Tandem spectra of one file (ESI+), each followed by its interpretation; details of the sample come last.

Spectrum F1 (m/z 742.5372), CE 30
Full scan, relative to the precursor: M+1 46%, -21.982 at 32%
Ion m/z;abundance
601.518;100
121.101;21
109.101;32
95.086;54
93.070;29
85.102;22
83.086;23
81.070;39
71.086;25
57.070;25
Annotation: Composition C41H77NO8P+; not identified further. Likely class: Glycerophospholipids. (p = 1.00). Retention 722 s.
Peaks:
- 57.070 = C4H9+
- 71.086 = C5H11+
- 81.070 = C6H9+
- 83.086 = C6H11+
- 85.102 = C6H13+
- 93.070 = C7H9+
- 95.086 = C7H11+
- 109.101 = C8H13+
- 121.101 = C9H13+

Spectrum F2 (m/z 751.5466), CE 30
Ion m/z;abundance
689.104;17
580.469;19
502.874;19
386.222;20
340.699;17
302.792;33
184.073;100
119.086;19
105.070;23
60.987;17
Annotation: No annotation. Retention 726 s.

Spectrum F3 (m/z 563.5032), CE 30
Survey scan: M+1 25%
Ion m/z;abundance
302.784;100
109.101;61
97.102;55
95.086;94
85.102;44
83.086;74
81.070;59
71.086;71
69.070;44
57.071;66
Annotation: Composition C36H67O4+; not identified further. Likely class: Glycerolipids. (p = 1.00). Retention 716 s.
Peaks:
- 57.071 = C4H9+
- 69.070 = C5H9+
- 71.086 = C5H11+
- 81.070 = C6H9+
- 83.086 = C6H11+
- 85.102 = C6H13+
- 95.086 = C7H11+
- 97.102 = C7H13+
- 109.101 = C8H13+

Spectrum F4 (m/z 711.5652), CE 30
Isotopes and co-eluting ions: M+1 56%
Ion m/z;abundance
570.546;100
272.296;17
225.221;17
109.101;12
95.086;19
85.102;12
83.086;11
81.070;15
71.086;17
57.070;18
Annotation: Ranked ion formulas (unconfirmed): C44H75N2O5+, score 0.19. Retention 720 s.

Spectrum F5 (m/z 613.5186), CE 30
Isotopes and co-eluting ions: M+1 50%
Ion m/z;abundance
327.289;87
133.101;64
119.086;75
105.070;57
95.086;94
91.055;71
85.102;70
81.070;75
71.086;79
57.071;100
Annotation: Tentative composition C40H69O4+. Retention 726 s.
Peaks:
- 57.071 = C4H9+
- 71.086 = C5H11+
- 81.070 = C6H9+
- 85.102 = C6H13+
- 91.055 = C7H7+
- 95.086 = C7H11+
- 105.070 = C8H9+
- 119.086 = C9H11+
- 133.101 = C10H13+

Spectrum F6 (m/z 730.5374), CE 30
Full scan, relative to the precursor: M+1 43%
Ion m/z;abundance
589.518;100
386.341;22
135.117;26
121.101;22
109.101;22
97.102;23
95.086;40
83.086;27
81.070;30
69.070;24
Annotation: Composition C40H77NO8P+; not identified further. Likely class: Glycerophospholipids. (p = 1.00). Retention 725 s.
Peaks:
- 69.070 = C5H9+
- 81.070 = C6H9+
- 83.086 = C6H11+
- 95.086 = C7H11+
- 97.102 = C7H13+
- 109.101 = C8H13+
- 121.101 = C9H13+
- 135.117 = C10H15+

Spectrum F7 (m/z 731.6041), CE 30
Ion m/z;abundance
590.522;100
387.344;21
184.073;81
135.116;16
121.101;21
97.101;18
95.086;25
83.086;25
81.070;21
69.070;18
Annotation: Composition C41H84N2O6P+; not identified further. Likely class: Sphingolipids. A better scan would help confirm this. (p = 0.98) The spectrum may be mixed. Retention 729 s.
Peaks:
- 69.070 = C5H9+
- 81.070 = C6H9+
- 83.086 = C6H11+
- 95.086 = C7H11+
- 97.101 = C7H13+
- 121.101 = C9H13+
- 135.116 = C10H15+
- 184.073 = C5H15NO4P+

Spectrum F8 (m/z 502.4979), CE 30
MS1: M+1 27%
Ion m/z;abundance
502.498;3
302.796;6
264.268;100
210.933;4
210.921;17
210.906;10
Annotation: Tentative composition C34H64NO+. Another ion of the same compound would help confirm this. Retention 727 s.

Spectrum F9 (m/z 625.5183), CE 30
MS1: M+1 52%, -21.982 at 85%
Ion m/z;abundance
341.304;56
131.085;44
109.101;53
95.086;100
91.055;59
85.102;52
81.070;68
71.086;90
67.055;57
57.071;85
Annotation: C41H69O4+; most likely C41H70O5 as [M+H-H2O]+. No structure assigned. Likely class: Glycerolipids. (p = 0.88). Retention 717 s.
Peaks:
- 57.071 = C4H9+
- 67.055 = C5H7+
- 71.086 = C5H11+
- 81.070 = C6H9+
- 85.102 = C6H13+
- 91.055 = C7H7+
- 95.086 = C7H11+
- 109.101 = C8H13+
- 131.085 = C10H11+

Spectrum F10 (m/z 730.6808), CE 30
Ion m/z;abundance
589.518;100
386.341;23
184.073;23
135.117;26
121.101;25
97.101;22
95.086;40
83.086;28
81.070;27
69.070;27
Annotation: Ranked ion formulas (unconfirmed): C46H88N3O3+, score 0.50. The first would be C46H87N3O3 as [M+H]+. If C46H88N3O3+: peaks explained: 135.117 C10H15+, 121.101 C9H13+, 97.101 C7H13+, 95.086 C7H11+, 83.086 C6H11+, 81.070 C6H9+, 69.070 C5H9+. The spectrum may be mixed. Retention 723 s.

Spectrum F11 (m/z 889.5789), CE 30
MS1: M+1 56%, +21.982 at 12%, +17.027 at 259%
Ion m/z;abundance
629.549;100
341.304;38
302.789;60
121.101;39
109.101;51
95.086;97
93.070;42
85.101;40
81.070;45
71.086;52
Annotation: Tentative composition C47H86O13P+. (p = 0.57). Retention 722 s.
Peaks:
- 71.086 = C5H11+
- 81.070 = C6H9+
- 85.101 = C6H13+
- 93.070 = C7H9+
- 95.086 = C7H11+
- 109.101 = C8H13+
- 121.101 = C9H13+

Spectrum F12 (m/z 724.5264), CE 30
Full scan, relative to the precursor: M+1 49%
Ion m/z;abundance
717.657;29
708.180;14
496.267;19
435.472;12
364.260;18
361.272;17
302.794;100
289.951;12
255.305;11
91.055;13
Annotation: Tentative composition C41H75NO7P+. Some main peaks are unassigned, so the spectrum may be mixed. Retention 722 s.

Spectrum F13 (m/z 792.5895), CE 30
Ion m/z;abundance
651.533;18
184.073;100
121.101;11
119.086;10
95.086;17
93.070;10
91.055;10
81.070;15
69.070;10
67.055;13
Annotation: Tentative composition C46H83NO7P+. Likely class: Glycerophospholipids. (p = 0.54) The spectrum may be mixed. Retention 722 s.
Peaks:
- 67.055 = C5H7+
- 69.070 = C5H9+
- 81.070 = C6H9+
- 91.055 = C7H7+
- 93.070 = C7H9+
- 95.086 = C7H11+
- 119.086 = C9H11+
- 121.101 = C9H13+
- 184.073 = C5H15NO4P+
- 651.533 = C36H76O7P+ loss of C10H7N

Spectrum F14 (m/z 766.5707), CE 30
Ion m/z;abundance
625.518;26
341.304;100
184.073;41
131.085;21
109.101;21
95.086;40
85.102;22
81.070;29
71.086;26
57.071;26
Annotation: Not annotated. The spectrum may be mixed. Retention 725 s.

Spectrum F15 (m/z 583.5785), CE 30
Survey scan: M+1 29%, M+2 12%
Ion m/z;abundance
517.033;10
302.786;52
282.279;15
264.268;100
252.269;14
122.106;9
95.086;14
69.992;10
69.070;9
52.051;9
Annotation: No annotation. Retention 728 s.

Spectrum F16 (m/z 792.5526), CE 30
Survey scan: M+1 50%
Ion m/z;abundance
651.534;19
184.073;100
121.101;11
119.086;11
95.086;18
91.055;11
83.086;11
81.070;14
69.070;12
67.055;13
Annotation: Tentative composition C45H79NO8P+. Likely class: Glycerophospholipids. (p = 0.85). Retention 725 s.
Peaks:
- 67.055 = C5H7+
- 69.070 = C5H9+
- 81.070 = C6H9+
- 83.086 = C6H11+
- 91.055 = C7H7+
- 95.086 = C7H11+
- 119.086 = C9H11+
- 121.101 = C9H13+
- 184.073 = C5H15NO4P+

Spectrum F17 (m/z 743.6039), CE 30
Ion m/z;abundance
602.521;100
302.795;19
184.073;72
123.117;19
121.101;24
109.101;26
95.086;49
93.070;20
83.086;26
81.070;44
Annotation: Likely the lipid SM 37:2;O2 (C42H83N2O6P, [M+H]+). (p = 0.83) The spectrum may be mixed. Retention 715 s.
Peaks:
- 81.070 = C6H9+
- 83.086 = C6H11+
- 93.070 = C7H9+
- 95.086 = C7H11+
- 109.101 = C8H13+
- 121.101 = C9H13+
- 123.117 = C9H15+
- 184.073 = C5H15NO4P+

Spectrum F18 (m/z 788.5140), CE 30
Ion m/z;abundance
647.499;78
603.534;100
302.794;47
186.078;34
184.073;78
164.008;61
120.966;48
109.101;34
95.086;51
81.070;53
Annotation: Neutral losses: C2H8NO4P to 647.499. The spectrum may be mixed. Retention 721 s.

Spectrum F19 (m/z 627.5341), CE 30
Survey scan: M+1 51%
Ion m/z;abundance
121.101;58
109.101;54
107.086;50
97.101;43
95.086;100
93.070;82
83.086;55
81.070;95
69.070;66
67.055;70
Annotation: Tentative composition C41H71O4+. Likely class: Glycerolipids. (p = 0.87). Retention 727 s.
Peaks:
- 67.055 = C5H7+
- 69.070 = C5H9+
- 81.070 = C6H9+
- 83.086 = C6H11+
- 93.070 = C7H9+
- 95.086 = C7H11+
- 97.101 = C7H13+
- 107.086 = C8H11+
- 109.101 = C8H13+
- 121.101 = C9H13+

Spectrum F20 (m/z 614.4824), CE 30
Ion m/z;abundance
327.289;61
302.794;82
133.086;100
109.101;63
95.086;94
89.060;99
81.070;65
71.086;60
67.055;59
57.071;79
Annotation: C31H68NO10+; most likely C31H64O10 as [M+NH4]+. No structure assigned. Likely class: Organooxygen compounds. A better scan would help confirm this. (p = 0.70) The spectrum may be mixed. Retention 728 s.
Ranked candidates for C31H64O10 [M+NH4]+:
- CCCCCCCCCCCCCOCCOCCOCCOCCOCCOCCOCCOCCOCCO 0.27
- CCCCCCCCOCCOCCOCCOCCOCCOCCOCCOCCOCCOCCCCC 0.04
- none of these 0.69
Peaks:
- 57.071 = C4H9+
- 67.055 = C5H7+
- 71.086 = C5H11+
- 81.070 = C6H9+
- 89.060 = C4H9O2+
- 95.086 = C7H11+
- 109.101 = C8H13+
- 133.086 = C6H13O3+

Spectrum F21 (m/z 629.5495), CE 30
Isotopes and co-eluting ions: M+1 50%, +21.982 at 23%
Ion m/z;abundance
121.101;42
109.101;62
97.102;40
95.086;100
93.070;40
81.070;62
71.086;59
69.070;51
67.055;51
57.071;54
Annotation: Tentative composition C41H73O4+. (p = 0.74). Retention 717 s.
Peaks:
- 57.071 = C4H9+
- 67.055 = C5H7+
- 69.070 = C5H9+
- 71.086 = C5H11+
- 81.070 = C6H9+
- 93.070 = C7H9+
- 95.086 = C7H11+
- 97.102 = C7H13+
- 109.101 = C8H13+
- 121.101 = C9H13+

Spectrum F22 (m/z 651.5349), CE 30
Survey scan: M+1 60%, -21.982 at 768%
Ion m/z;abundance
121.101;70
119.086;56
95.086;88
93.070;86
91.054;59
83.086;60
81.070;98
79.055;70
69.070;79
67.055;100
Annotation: Tentative composition C43H71O4+. Retention 724 s.
Peaks:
- 67.055 = C5H7+
- 69.070 = C5H9+
- 79.055 = C6H7+
- 81.070 = C6H9+
- 83.086 = C6H11+
- 91.054 = C7H7+
- 93.070 = C7H9+
- 95.086 = C7H11+
- 119.086 = C9H11+
- 121.101 = C9H13+

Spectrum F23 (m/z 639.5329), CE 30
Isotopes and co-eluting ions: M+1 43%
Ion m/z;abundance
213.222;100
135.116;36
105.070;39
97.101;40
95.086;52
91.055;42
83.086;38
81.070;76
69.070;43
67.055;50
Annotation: Tentative composition C42H71O4+. (p = 0.51). Retention 729 s.
Peaks:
- 67.055 = C5H7+
- 69.070 = C5H9+
- 81.070 = C6H9+
- 83.086 = C6H11+
- 91.055 = C7H7+
- 95.086 = C7H11+
- 97.101 = C7H13+
- 105.070 = C8H9+
- 135.116 = C10H15+
- 213.222 = C14H29O+

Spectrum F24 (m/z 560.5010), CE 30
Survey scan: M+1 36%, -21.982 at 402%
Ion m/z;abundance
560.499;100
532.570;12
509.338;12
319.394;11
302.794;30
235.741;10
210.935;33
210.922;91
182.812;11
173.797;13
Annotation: Likely inorganic or metal-containing ion. (p = 0.65). Retention 727 s.

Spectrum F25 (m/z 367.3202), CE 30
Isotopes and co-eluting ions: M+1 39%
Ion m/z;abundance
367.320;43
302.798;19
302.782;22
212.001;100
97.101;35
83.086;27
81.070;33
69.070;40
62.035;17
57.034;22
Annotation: Unassigned. Retention 714 s.

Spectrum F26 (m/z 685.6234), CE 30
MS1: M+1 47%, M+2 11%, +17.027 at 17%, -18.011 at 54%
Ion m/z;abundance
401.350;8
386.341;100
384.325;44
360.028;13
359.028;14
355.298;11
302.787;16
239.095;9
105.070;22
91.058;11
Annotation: Not annotated. Retention 725 s.

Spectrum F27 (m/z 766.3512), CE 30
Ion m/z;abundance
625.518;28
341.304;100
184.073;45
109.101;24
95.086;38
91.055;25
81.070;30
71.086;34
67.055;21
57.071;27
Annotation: No confident match or formula. The spectrum may be mixed. Retention 719 s.

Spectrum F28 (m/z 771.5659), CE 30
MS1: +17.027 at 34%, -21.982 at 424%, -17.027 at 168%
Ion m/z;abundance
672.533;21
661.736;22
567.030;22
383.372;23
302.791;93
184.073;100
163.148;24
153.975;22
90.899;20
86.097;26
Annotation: Tentative composition C42H80N2O8P+. Another ion of the same compound would help confirm this. Retention 719 s.

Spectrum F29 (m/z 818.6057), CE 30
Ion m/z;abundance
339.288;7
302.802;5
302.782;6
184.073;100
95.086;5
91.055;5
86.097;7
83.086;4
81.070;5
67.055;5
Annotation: C48H85NO7P+; most likely C48H84NO7P as [M+H]+. No structure assigned. Likely class: Glycerophospholipids. (p = 0.84) The spectrum may be mixed. Retention 721 s.
Peaks:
- 67.055 = C5H7+
- 81.070 = C6H9+
- 83.086 = C6H11+
- 86.097 = C5H12N+
- 91.055 = C7H7+
- 95.086 = C7H11+
- 184.073 = C5H15NO4P+

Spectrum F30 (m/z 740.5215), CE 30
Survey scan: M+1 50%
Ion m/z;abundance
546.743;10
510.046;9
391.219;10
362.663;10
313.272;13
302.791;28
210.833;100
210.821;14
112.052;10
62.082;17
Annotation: Tentative composition C41H75NO8P+. Some main peaks are unassigned, so the spectrum may be mixed. Retention 724 s.

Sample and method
Instrument: Thermo Q Exactive HF-X Orbitrap
Run type: pooled QC
Method: data-dependent MS2, positive mode
This injection: material: Hep3B Cells; chromatography: Reversed phase; Thermo Accucore C30 (150 x 2.1mm,2.6um)
Title: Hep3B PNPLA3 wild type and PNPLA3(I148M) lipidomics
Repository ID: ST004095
